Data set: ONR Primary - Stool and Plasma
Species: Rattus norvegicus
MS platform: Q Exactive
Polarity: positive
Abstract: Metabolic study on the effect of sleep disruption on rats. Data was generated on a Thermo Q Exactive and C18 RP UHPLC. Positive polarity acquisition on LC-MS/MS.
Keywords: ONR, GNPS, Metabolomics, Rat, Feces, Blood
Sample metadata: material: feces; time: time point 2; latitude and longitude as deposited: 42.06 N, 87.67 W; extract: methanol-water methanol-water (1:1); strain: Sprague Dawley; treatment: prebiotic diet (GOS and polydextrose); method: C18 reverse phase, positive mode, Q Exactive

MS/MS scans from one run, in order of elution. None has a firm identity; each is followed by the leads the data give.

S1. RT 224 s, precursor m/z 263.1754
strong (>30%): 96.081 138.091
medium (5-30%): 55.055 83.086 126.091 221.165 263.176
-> Tentative composition C15H23N2O2+. (p = 0.58).
Peak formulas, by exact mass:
55.055: C4H7+
83.086: C6H11+
96.081: C6H10N+
126.091: C7H12NO+
138.091: C8H12NO+
221.165: C13H21N2O+
263.176: C15H23N2O2+ precursor

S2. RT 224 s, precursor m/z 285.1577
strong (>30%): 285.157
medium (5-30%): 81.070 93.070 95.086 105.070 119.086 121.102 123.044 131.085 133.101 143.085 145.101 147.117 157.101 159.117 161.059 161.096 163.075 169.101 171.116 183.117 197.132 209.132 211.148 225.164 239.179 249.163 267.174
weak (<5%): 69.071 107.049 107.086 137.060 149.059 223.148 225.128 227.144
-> Fragments with one fitting formula: 159.117 C12H15+, 157.101 C12H13+, 147.117 C11H15+, 145.101 C11H13+, 143.085 C11H11+, 133.101 C10H13+, 131.085 C10H11+, 123.044 C7H7O2+, 121.102 C9H13+, 119.086 C9H11+, 107.086 C8H11+, 107.049 C7H7O+, 105.070 C8H9+, 95.086 C7H11+, 93.070 C7H9+, 81.070 C6H9+. No confident formula. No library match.

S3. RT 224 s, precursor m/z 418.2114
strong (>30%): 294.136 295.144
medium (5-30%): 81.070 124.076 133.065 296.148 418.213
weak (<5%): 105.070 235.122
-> Fragments with one fitting formula: 124.076 C7H10NO+, 81.070 C6H9+. No confident formula. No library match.

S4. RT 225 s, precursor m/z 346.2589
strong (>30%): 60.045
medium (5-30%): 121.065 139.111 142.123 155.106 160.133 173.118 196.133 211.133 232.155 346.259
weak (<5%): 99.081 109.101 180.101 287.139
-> Candidate ion formulas, none certain: C18H36NO5+ (74% of fragment height). If C18H36NO5+: main product ions: 232.155 C11H22NO4+, 180.101 C10H14NO2+, 173.118 C9H17O3+, 160.133 C8H18NO2+, 155.106 C9H15O2+, 142.123 C8H16NO+, 139.111 C9H15O+, 121.065 C8H9O+, 109.101 C8H13+, 99.081 C6H11O+, 60.045 C2H6NO+. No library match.

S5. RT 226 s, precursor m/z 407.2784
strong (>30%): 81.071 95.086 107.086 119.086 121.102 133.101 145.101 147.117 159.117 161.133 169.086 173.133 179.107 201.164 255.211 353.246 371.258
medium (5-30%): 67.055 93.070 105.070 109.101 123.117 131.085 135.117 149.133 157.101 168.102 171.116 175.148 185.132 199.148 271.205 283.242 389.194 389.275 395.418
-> Ion C24H39O5+, likely [M+H]+ of C24H38O5; structure open. Likely class: Steroids and steroid derivatives. (p = 0.75).
Peak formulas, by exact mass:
67.055: C5H7+
81.071: C6H9+
93.070: C7H9+
95.086: C7H11+
105.070: C8H9+
107.086: C8H11+
109.101: C8H13+
119.086: C9H11+
121.102: C9H13+
123.117: C9H15+
131.085: C10H11+
133.101: C10H13+
135.117: C10H15+
145.101: C11H13+
147.117: C11H15+
149.133: C11H17+
157.101: C12H13+
159.117: C12H15+
161.133: C12H17+
169.086: C9H13O3+
171.116: C13H15+
173.133: C13H17+
175.148: C13H19+
179.107: C11H15O2+
185.132: C14H17+
199.148: C15H19+
201.164: C15H21+
255.211: C19H27+
271.205: C19H27O+
283.242: C21H31+
371.258: C24H35O3+

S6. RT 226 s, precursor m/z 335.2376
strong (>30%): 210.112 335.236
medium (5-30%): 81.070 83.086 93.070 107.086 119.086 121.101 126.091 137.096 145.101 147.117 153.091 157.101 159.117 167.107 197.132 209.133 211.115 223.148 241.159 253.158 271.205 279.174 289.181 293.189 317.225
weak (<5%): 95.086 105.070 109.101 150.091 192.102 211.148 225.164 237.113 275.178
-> Tentative composition C24H31O+. A better scan would help confirm this.

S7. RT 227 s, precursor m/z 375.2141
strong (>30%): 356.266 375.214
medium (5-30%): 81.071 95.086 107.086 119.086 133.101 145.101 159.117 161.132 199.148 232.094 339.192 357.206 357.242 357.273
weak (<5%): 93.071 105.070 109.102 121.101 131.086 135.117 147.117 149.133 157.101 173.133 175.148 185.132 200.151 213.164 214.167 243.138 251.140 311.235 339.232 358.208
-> Tentative composition C20H32NaO5+.

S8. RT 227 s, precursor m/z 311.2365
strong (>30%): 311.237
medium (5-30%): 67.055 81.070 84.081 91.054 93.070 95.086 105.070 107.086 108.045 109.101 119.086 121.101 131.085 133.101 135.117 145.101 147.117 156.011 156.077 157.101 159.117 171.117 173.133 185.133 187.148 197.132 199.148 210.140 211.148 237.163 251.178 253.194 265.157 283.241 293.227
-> Precursor loses H2O to 293.227, CO to 283.241. Fragments with one fitting formula: 173.133 C13H17+, 171.117 C13H15+, 159.117 C12H15+, 157.101 C12H13+, 147.117 C11H15+, 145.101 C11H13+, 135.117 C10H15+, 133.101 C10H13+, 131.085 C10H11+, 121.101 C9H13+, 119.086 C9H11+, 109.101 C8H13+, 108.045 C6H6NO+, 107.086 C8H11+, 105.070 C8H9+, 95.086 C7H11+, 93.070 C7H9+, 91.054 C7H7+, 84.081 C5H10N+, 81.070 C6H9+. Possible markers: 91.054 (benzyl or tropylium), 84.081 (lysine or pipecolate immonium). No confident formula. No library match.

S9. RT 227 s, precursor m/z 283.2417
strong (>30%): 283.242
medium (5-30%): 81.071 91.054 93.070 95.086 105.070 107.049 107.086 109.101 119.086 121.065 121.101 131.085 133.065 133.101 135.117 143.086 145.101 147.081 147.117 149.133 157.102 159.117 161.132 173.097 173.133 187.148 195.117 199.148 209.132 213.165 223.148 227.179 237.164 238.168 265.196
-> Precursor loses C4H8 to 227.179. Fragments with one fitting formula: 173.133 C13H17+, 161.132 C12H17+, 159.117 C12H15+, 157.102 C12H13+, 149.133 C11H17+, 147.117 C11H15+, 145.101 C11H13+, 143.086 C11H11+, 135.117 C10H15+, 133.101 C10H13+, 131.085 C10H11+, 121.101 C9H13+, 119.086 C9H11+, 109.101 C8H13+, 107.086 C8H11+, 105.070 C8H9+, 95.086 C7H11+, 93.070 C7H9+, 91.054 C7H7+, 81.071 C6H9+. Possible markers: 91.054 (benzyl or tropylium). No confident formula. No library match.

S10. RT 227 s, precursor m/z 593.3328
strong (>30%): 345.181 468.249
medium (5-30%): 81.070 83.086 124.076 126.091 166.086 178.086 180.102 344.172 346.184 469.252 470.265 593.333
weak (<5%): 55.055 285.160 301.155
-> Tentatively Urobilinogen, CCC1=C(C)C(Cc2[nH]c(Cc3[nH]c(CC4NC(=O)C(C)=C4CC)c(C)c3CCC(=O)O)c(CCC(=O)O)c2C)NC1=O (C33H44N4O6, [M+H]+). (p = 0.54).
Peak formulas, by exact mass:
55.055: C4H7+
81.070: C6H9+
83.086: C6H11+
124.076: C7H10NO+
126.091: C7H12NO+
166.086: C9H12NO2+
178.086: C10H12NO2+
180.102: C10H14NO2+
285.160: C17H21N2O2+
301.155: C17H21N2O3+
345.181: C19H25N2O4+
468.249: C26H34N3O5+
470.265: C26H36N3O5+
593.333: C33H45N4O6+ precursor
Possible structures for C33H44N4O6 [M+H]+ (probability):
Urobilinogen, CCC1=C(C)C(Cc2[nH]c(Cc3[nH]c(CC4NC(=O)C(C)=C4CC)c(C)c3CCC(=O)O)c(CCC(=O)O)c2C)NC1=O (54%)
something else (46%)

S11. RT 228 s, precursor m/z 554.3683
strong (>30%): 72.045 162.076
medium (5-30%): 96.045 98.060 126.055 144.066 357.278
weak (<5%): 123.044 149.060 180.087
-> Ion C30H52NO8+, likely [M+H]+ of C30H51NO8; structure open. (p = 0.90).
Peak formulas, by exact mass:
72.045: C3H6NO+
96.045: C5H6NO+
98.060: C5H8NO+
123.044: C7H7O2+
126.055: C6H8NO2+
144.066: C6H10NO3+
149.060: C9H9O2+
162.076: C6H12NO4+
180.087: C6H14NO5+

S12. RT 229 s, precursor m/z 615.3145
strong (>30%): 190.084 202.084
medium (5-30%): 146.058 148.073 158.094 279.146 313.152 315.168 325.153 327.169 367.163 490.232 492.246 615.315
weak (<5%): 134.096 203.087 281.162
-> Tentatively Urobilinogen, CCC1=C(C)C(Cc2[nH]c(Cc3[nH]c(CC4NC(=O)C(C)=C4CC)c(C)c3CCC(=O)O)c(CCC(=O)O)c2C)NC1=O (C33H44N4O6, [M+Na]+). Likely class: Tetrapyrroles and derivatives. (p = 0.66).
Peak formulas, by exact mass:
134.096: C9H12N+
146.058: C7H9NNaO+
148.073: C7H11NNaO+
158.094: C9H13NNa+
190.084: C9H13NNaO2+
202.084: C10H13NNaO2+
325.153: C17H22N2NaO3+
490.232: C26H33N3NaO5+
492.246: C26H35N3NaO5+
615.315: C33H44N4NaO6+ precursor
Possible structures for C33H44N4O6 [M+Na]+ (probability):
Urobilinogen, CCC1=C(C)C(Cc2[nH]c(Cc3[nH]c(CC4NC(=O)C(C)=C4CC)c(C)c3CCC(=O)O)c(CCC(=O)O)c2C)NC1=O (66%)
CCC1=C(C)C(Cc2[nH]c(Cc3[nH]c(CC4NC(=O)C(CC)=C4C)c(C)c3CCC(=O)O)c(CCC(=O)O)c2C)NC1=O (8%)
something else (26%)

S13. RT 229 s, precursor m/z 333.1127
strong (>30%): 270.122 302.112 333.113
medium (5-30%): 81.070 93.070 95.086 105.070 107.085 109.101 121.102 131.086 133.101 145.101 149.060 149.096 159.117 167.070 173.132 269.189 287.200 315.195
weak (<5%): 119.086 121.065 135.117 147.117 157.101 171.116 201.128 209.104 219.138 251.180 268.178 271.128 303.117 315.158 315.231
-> Fragments with one fitting formula: 147.117 C11H15+, 145.101 C11H13+, 135.117 C10H15+, 133.101 C10H13+, 131.086 C10H11+, 121.102 C9H13+, 121.065 C8H9O+, 119.086 C9H11+, 109.101 C8H13+, 107.085 C8H11+, 105.070 C8H9+, 95.086 C7H11+, 93.070 C7H9+, 81.070 C6H9+. No confident formula. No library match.

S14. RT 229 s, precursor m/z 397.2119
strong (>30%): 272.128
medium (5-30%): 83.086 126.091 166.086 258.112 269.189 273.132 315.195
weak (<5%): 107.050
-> Candidate ion formulas, none certain: C23H29N2O4+ (85% of fragment height). Top candidate: [M+H]+ of C23H28N2O4. If C23H29N2O4+: assigned ions: 315.195 C20H27O3+, 272.128 C16H18NO3+, 269.189 C19H25O+, 258.112 C15H16NO3+, 166.086 C9H12NO2+, 126.091 C7H12NO+, 107.050 C7H7O+, 83.086 C6H11+. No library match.

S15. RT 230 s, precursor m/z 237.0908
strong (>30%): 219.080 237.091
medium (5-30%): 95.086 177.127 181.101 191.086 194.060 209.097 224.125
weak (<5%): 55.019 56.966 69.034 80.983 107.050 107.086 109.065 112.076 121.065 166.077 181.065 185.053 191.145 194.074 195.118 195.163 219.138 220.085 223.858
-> Ion C16H13O2+, likely [M+H]+ of C16H12O2; structure open. (p = 0.81).
Peak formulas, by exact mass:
55.019: C3H3O+
69.034: C4H5O+
107.050: C7H7O+
121.065: C8H9O+
166.077: C13H10+•
181.065: C13H9O+
181.101: C14H13+
191.086: C15H11+
209.097: C15H13O+
219.080: C16H11O+
237.091: C16H13O2+ precursor

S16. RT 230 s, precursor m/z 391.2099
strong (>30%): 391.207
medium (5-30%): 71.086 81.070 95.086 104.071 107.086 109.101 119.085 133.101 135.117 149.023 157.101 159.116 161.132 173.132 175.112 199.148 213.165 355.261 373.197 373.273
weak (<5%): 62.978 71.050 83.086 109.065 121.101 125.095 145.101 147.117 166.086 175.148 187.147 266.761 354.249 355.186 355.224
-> Fragments with one fitting formula: 161.132 C12H17+, 157.101 C12H13+, 147.117 C11H15+, 145.101 C11H13+, 135.117 C10H15+, 133.101 C10H13+, 121.101 C9H13+, 119.085 C9H11+, 109.101 C8H13+, 109.065 C7H9O+, 107.086 C8H11+, 104.071 C4H10NO2+, 95.086 C7H11+, 83.086 C6H11+, 81.070 C6H9+, 71.086 C5H11+, 71.050 C4H7O+. No confident formula. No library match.
